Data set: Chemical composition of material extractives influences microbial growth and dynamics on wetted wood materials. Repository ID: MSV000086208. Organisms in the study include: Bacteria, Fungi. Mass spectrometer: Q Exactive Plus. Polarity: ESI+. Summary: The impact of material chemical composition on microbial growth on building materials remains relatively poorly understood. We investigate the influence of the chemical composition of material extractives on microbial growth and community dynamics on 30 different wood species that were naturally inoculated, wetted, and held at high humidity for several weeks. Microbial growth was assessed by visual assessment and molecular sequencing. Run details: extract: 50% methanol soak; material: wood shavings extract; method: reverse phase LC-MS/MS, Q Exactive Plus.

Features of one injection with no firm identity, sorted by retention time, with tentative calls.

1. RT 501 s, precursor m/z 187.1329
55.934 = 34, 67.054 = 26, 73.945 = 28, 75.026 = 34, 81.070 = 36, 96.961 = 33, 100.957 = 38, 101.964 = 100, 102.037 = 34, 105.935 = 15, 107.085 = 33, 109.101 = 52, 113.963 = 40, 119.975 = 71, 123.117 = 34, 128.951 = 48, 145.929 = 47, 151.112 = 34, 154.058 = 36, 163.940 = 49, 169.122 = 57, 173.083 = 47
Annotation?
Likely formula C10H18O3 ([M+H]+, ion C10H19O3+). Much of the strong signal is not assigned to this ion.

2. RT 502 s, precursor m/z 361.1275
75.026 = 7, 95.049 = 7 <C6H7O+>, 105.033 = 10 <C7H5O+>, 121.065 = 11 <C8H9O+>, 123.044 = 7 <C7H7O2+>, 131.048 = 7 <C9H7O+>, 137.059 = 21 <C8H9O2+>, 149.060 = 100 <C9H9O2+>, 162.031 = 7, 163.076 = 29 <C10H11O2+>, 167.070 = 61 <C9H11O3+>, 177.055 = 43 <C10H9O3+>, 179.069 = 7 <C10H11O3+>, 180.079 = 9, 181.049 = 7 <C9H9O4+>, 190.971 = 7, 192.079 = 13, 209.044 = 8 <C10H9O5+>, 211.074 = 9 <C14H11O2+>, 262.987 = 23, 269.135 = 7, 316.092 = 9
Best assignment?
Likely formula C19H20O7 ([M+H]+, ion C19H21O7+).

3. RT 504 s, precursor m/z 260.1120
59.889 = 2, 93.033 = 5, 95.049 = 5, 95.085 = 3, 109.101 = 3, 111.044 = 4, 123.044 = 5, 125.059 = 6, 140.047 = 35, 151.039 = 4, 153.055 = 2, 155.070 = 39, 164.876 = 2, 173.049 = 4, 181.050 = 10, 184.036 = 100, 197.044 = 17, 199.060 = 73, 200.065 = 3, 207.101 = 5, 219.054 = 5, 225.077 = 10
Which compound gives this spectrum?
Candidate ion formulas, none certain: C11H18NO6+, score 0.58. Top candidate: [M+H]+ of C11H17NO6. Assuming C11H18NO6+: main product ions: 225.077 C11H13O5+, 199.060 C9H11O5+, 197.044 C9H9O5+, 181.050 C9H9O4+, 155.070 C8H11O3+, 125.059 C7H9O2+, 123.044 C7H7O2+, 95.049 C6H7O+, 93.033 C6H5O+.

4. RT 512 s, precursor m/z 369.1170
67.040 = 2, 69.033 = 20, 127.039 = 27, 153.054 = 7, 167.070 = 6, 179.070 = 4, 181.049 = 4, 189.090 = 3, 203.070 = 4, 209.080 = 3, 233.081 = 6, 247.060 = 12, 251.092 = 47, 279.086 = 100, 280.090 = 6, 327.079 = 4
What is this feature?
Candidate ion formulas, none certain: C17H21O9+, score 0.76. Top candidate: [M+H]+ of C17H20O9. Assuming C17H21O9+: peaks explained: 279.086 C14H15O6+, 251.092 C13H15O5+, 247.060 C13H11O5+, 233.081 C13H13O4+, 167.070 C9H11O3+, 153.054 C8H9O3+, 127.039 C6H7O3+, 69.033 C4H5O+.

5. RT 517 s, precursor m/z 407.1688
91.054 = 5 <C7H7+>, 93.033 = 4, 107.049 = 5 <C7H7O+>, 119.049 = 4 <C8H7O+>, 121.065 = 10 <C8H9O+>, 125.060 = 4 <C7H9O2+>, 131.049 = 4, 137.059 = 5 <C8H9O2+>, 139.075 = 10 <C8H11O2+>, 149.059 = 29 <C9H9O2+>, 151.039 = 5 <C8H7O3+>, 153.054 = 5 <C8H9O3+>, 161.060 = 5 <C10H9O2+>, 165.054 = 4 <C9H9O3+>, 167.070 = 100 <C9H11O3+>, 177.054 = 30 <C10H9O3+>, 179.070 = 13 <C10H11O3+>, 181.084 = 20 <C10H13O3+>, 191.069 = 5 <C11H11O3+>, 197.081 = 92 <C10H13O4+>, 209.080 = 6 <C11H13O4+>, 223.061 = 4
What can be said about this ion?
Likely formula C21H26O8 ([M+H]+, ion C21H27O8+).

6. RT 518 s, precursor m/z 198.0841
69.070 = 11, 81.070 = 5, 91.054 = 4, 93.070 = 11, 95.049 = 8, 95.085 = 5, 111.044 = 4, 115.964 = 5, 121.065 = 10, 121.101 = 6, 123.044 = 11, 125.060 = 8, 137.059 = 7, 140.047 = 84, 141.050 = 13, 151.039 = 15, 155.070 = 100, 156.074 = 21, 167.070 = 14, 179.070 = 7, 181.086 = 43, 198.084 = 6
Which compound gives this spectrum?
Likely formula C10H12O4 ([M+H]+, ion C10H13O4+). What was isolated is the M+1 isotope of that ion.

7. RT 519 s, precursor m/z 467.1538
123.044 = 7 <C7H7O2+>, 137.059 = 23 <C8H9O2+>, 140.047 = 8, 153.055 = 22 <C8H9O3+>, 155.070 = 16 <C8H11O3+>, 165.054 = 16 <C9H9O3+>, 173.056 = 5, 179.070 = 10 <C10H11O3+>, 180.078 = 28, 181.049 = 100 <C9H9O4+>, 183.065 = 6 <C9H11O4+>, 193.049 = 5 <C10H9O4+>, 197.081 = 6 <C10H13O4+>, 207.066 = 34 <C11H11O4+>, 208.072 = 69, 223.059 = 9 <C11H11O5+>, 226.083 = 10, 236.299 = 5, 278.988 = 5, 316.130 = 6, 358.653 = 5, 412.444 = 5
Identity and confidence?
Ion formula probably C22H27O11+. A better scan would help confirm this.

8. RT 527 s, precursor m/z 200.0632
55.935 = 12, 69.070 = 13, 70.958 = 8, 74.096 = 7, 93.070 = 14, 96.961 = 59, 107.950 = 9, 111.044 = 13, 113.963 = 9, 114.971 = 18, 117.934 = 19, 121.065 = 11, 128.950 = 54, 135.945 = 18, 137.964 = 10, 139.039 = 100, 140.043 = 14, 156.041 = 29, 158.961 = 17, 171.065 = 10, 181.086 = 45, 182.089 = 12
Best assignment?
Ion formula C9H11O5+; adduct and structure open. What was isolated is the M+1 isotope of that ion.

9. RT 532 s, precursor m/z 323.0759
83.993 = 7, 169.049 = 8 <C8H9O4+>, 207.028 = 46 <C10H7O5+>, 209.045 = 14 <C10H9O5+>, 233.044 = 14 <C12H9O5+>, 263.054 = 100 <C13H11O6+>
Annotation?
Ion formula probably C15H15O8+.

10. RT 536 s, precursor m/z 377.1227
105.070 = 27 <C8H9+>, 119.049 = 28 <C8H7O+>, 133.065 = 54 <C9H9O+>, 137.060 = 36 <C8H9O2+>, 147.044 = 43 <C9H7O2+>, 149.060 = 19 <C9H9O2+>, 151.039 = 26 <C8H7O3+>, 151.075 = 7 <C9H11O2+>, 161.059 = 37 <C10H9O2+>, 162.067 = 100, 163.039 = 5 <C9H7O3+>, 165.055 = 8 <C9H9O3+>, 167.070 = 23 <C9H11O3+>, 175.074 = 6 <C11H11O2+>, 177.054 = 5 <C10H9O3+>, 179.070 = 14 <C10H11O3+>, 180.078 = 16, 181.049 = 18 <C9H9O4+>, 193.049 = 7 <C10H9O4+>, 197.044 = 26 <C9H9O5+>, 197.080 = 14 <C10H13O4+>, 327.087 = 13 <C18H15O6+>
What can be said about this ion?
Likely formula C19H20O8 ([M+H]+, ion C19H21O8+).
Possible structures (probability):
- 14% COC(=O)c1cc(OC)c2c(c1)OC(c1ccc(O)c(OC)c1)C(CO)O2 as [M+H]+
- 4% COc1cc(C(O)C(CO)Oc2c(OC)cc(C(=O)O)cc2OC)ccc1O as [M+H-H2O]+
- 82% none of these

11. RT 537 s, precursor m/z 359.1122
105.070 = 25 <C8H9+>, 130.041 = 8, 131.049 = 14 <C9H7O+>, 133.064 = 51 <C9H9O+>, 137.060 = 63 <C8H9O2+>, 147.043 = 9 <C9H7O2+>, 149.060 = 11 <C9H9O2+>, 151.075 = 28 <C9H11O2+>, 155.071 = 8 <C8H11O3+>, 161.059 = 54 <C10H9O2+>, 162.067 = 100, 163.075 = 29 <C10H11O2+>, 167.070 = 9 <C9H11O3+>, 175.076 = 10 <C11H11O2+>, 181.049 = 10 <C9H9O4+>, 187.075 = 7 <C12H11O2+>, 193.087 = 6, 197.045 = 26 <C9H9O5+>, 205.086 = 8 <C12H13O3+>, 261.075 = 7 <C14H13O5+>, 327.086 = 86 <C18H15O6+>, 341.095 = 9
Identity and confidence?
Likely formula C19H18O7 ([M+H]+, ion C19H19O7+).
Possible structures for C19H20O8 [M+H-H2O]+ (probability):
- 18% COC(=O)c1cc(OC)c2c(c1)OC(c1ccc(O)c(OC)c1)C(CO)O2
- 82% none of these

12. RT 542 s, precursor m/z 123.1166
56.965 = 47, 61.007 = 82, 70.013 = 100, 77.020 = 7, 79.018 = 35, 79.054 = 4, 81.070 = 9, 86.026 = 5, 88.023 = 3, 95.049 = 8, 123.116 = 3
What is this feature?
Ion formula probably C9H15+. The call may need more than this one scan. Much of the strong signal is not assigned to this ion.

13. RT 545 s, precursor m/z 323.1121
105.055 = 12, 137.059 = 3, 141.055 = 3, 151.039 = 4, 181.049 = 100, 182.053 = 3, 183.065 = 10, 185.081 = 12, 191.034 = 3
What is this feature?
Candidate ion formulas, none certain: C16H19O7+, score 0.84. Top candidate: [M+H]+ of C16H18O7. Assuming C16H19O7+: fragments: 185.081 C9H13O4+, 183.065 C9H11O4+, 181.049 C9H9O4+, 151.039 C8H7O3+, 105.055 C4H9O3+.

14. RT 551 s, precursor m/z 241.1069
103.075 = 12 <C5H11O2+>, 105.034 = 15 <C7H5O+>, 106.036 = 9, 109.101 = 9 <C8H13+>, 121.101 = 9 <C9H13+>, 135.117 = 8 <C10H15+>, 137.060 = 10 <C8H9O2+>, 140.047 = 31, 141.959 = 32, 153.054 = 11 <C8H9O3+>, 154.063 = 8, 155.071 = 14 <C8H11O3+>, 163.111 = 11 <C11H15O+>, 167.070 = 24 <C9H11O3+>, 181.050 = 100 <C9H9O4+>, 181.086 = 29 <C10H13O3+>, 200.201 = 55, 205.087 = 9 <C12H13O3+>, 209.045 = 85, 209.081 = 56 <C11H13O4+>, 223.060 = 11, 223.096 = 9 <C12H15O4+>
What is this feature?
Likely formula C12H16O5 ([M+H]+, ion C12H17O5+).

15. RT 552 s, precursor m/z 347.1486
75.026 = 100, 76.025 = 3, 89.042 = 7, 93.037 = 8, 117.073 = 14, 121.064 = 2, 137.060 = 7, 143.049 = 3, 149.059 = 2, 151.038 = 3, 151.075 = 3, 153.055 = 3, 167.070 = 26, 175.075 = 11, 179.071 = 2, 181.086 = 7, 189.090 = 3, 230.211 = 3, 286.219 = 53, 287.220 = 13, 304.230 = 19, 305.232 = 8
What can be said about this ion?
Ion formula probably C19H23O6+. Much of the strong signal is not assigned to this ion.

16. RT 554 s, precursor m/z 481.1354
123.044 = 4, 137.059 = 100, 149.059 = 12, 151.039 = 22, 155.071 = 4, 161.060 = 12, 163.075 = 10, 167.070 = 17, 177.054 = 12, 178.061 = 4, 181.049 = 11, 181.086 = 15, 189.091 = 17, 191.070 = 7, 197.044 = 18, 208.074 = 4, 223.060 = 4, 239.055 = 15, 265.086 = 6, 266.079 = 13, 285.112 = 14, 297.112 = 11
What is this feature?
Candidate ion formulas, none certain: C22H25O12+, score 0.43.

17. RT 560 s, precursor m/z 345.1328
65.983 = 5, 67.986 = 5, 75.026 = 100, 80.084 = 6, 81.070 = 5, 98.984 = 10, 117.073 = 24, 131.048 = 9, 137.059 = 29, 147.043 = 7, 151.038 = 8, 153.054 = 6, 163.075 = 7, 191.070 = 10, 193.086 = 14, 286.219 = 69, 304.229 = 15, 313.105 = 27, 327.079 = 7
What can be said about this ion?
Ion formula probably C19H21O6+. A better scan would help confirm this. Much of the strong signal is not assigned to this ion.

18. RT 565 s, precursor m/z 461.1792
131.049 = 12 <C9H7O+>, 149.059 = 6 <C9H9O2+>, 151.039 = 8 <C8H7O3+>, 161.059 = 7 <C10H9O2+>, 162.067 = 24, 167.070 = 100 <C9H11O3+>, 173.060 = 14 <C11H9O2+>, 174.060 = 6, 181.050 = 25 <C9H9O4+>, 191.070 = 25 <C11H11O3+>, 205.086 = 8 <C12H13O3+>, 207.028 = 6 <C10H7O5+>, 209.078 = 6, 220.070 = 10, 337.071 = 9, 457.551 = 7
Which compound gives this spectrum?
Ion formula probably C24H29O9+. Another ion of the same compound would help confirm this.

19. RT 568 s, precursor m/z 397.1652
95.049 = 24 <C6H7O+>, 105.070 = 8 <C8H9+>, 119.049 = 9 <C8H7O+>, 123.044 = 36 <C7H7O2+>, 133.065 = 31 <C9H9O+>, 137.060 = 54 <C8H9O2+>, 140.046 = 6, 147.044 = 33 <C9H7O2+>, 149.060 = 8 <C9H9O2+>, 151.075 = 22 <C9H11O2+>, 155.070 = 44 <C8H11O3+>, 161.060 = 36 <C10H9O2+>, 162.067 = 100, 163.071 = 9, 167.070 = 11 <C9H11O3+>, 179.070 = 8 <C10H11O3+>, 181.049 = 10 <C9H9O4+>, 183.065 = 48 <C9H11O4+>, 184.068 = 7, 273.111 = 27 <C16H17O4+>, 321.787 = 6, 335.309 = 6
What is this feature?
Ion formula probably C23H25O6+.

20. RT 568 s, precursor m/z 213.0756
81.033 = 28 <C5H5O+>, 81.070 = 32 <C6H9+>, 84.960 = 11, 93.070 = 11 <C7H9+>, 95.049 = 19 <C6H7O+>, 95.085 = 10 <C7H11+>, 99.044 = 25 <C5H7O2+>, 107.085 = 10 <C8H11+>, 109.065 = 10 <C7H9O+>, 113.060 = 23 <C6H9O2+>, 135.117 = 12, 139.039 = 23 <C7H7O3+>, 154.062 = 93, 154.967 = 11, 156.042 = 10, 163.039 = 12 <C9H7O3+>, 167.070 = 11 <C9H11O3+>, 171.066 = 26 <C8H11O4+>, 177.128 = 29, 181.049 = 100 <C9H9O4+>, 195.138 = 12, 213.076 = 27 <C10H13O5+ precursor>
Annotation?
Tentatively Methyl syringate, COC(=O)c1cc(OC)c(O)c(OC)c1 (C10H12O5, [M+H]+).
Possible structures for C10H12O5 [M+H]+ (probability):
- 66% Methyl syringate, COC(=O)c1cc(OC)c(O)c(OC)c1
- 34% none of these

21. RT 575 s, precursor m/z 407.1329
137.060 = 35 <C8H9O2+>, 147.043 = 10 <C9H7O2+>, 149.059 = 13 <C9H9O2+>, 151.075 = 27 <C9H11O2+>, 153.054 = 13 <C8H9O3+>, 155.070 = 13 <C8H11O3+>, 161.060 = 29 <C10H9O2+>, 163.075 = 12 <C10H11O2+>, 167.070 = 100 <C9H11O3+>, 175.075 = 10 <C11H11O2+>, 177.055 = 14 <C10H9O3+>, 179.070 = 35 <C10H11O3+>, 181.049 = 78 <C9H9O4+>, 181.086 = 67 <C10H13O3+>, 189.091 = 36 <C12H13O2+>, 191.071 = 21 <C11H11O3+>, 192.077 = 27, 193.086 = 31 <C11H13O3+>, 207.065 = 27 <C11H11O4+>, 208.073 = 30, 211.097 = 10 <C11H15O4+>, 285.112 = 24 <C17H17O4+>
Identity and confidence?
Ion formula probably C20H23O9+.

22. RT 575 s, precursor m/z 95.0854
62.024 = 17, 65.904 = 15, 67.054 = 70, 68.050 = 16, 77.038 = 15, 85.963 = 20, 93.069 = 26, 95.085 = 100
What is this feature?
Ion formula C7H11+; adduct and structure open. A better scan would help confirm this.
